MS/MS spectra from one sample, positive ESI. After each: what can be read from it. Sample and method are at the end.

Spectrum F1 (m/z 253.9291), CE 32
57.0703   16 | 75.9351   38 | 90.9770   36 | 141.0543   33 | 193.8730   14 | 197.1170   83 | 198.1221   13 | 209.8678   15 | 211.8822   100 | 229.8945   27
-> Losses from the precursor: C3H6 to 211.8822. The spectrum may be mixed. RT 17.2 min.

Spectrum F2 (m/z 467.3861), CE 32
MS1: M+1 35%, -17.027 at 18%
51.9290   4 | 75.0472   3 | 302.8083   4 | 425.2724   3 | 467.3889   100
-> Best ion formula, uncertain: C30H52NaO2+. RT 17.4 min.

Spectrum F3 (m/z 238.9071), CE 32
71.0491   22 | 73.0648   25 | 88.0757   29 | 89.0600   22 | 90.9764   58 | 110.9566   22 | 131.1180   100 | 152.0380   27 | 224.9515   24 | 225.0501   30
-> Unknown. The spectrum may be mixed. RT 17.5 min.

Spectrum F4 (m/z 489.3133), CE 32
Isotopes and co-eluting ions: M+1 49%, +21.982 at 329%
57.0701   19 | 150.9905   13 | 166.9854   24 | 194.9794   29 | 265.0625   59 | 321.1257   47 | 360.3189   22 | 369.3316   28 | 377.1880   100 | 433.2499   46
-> Losses from the precursor: C4H8 to 433.2499. Small ions: 57.0701 C4H9+. RT 17.1 min.

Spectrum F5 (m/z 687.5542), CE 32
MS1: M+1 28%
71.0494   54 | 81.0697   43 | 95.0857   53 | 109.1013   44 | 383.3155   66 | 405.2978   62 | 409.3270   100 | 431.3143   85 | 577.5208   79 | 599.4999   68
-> Composition C41H76NaO6+; not identified further. Class: Glycerolipids. RT 17.2 min.
Peak formulas, by exact mass: 71.0494 C4H7O+ | 81.0697 C6H9+ | 95.0857 C7H11+ | 109.1013 C8H13+ | 383.3155 C23H43O4+ | 405.2978 C23H42NaO4+ | 431.3143 C25H44NaO4+ | 577.5208 C37H69O4+ | 599.4999 C37H68NaO4+

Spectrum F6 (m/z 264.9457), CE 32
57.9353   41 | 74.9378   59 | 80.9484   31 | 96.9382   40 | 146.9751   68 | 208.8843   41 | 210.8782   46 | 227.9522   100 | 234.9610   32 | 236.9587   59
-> Likely inorganic or metal-containing ion. The spectrum may be mixed. RT 17.4 min.

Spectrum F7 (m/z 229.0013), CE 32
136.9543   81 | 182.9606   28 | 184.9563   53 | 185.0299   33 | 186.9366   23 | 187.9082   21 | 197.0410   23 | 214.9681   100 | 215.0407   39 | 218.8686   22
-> Likely inorganic or metal-containing ion. The spectrum may be mixed. RT 17.1 min.

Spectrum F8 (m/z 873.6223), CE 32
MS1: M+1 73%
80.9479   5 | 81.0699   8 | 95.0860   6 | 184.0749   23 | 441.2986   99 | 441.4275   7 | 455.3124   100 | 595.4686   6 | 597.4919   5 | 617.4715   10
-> Small ions: 95.0860 C7H11+, 81.0699 C6H9+. RT 17.4 min.

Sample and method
Organism: Homo sapiens
MS platform: Thermo Q Exactive HF-X Orbitrap
Birth outcome: Not-live birth
Clinical group: low semen quality
Material: seminal plasma
Run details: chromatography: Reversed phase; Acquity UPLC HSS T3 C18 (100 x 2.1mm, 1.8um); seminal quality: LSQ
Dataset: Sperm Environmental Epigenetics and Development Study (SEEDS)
